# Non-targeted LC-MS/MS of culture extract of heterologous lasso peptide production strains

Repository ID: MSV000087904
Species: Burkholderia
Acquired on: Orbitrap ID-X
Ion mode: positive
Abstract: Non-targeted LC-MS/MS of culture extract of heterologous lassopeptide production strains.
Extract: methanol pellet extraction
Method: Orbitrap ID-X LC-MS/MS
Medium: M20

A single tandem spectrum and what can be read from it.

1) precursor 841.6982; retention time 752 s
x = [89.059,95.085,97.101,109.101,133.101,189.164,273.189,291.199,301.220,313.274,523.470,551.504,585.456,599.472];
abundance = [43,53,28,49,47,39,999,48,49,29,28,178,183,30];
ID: Tentative composition C46H97O12+. Another ion of the same compound would help confirm this. Some main peaks are unassigned, so the spectrum may be mixed.
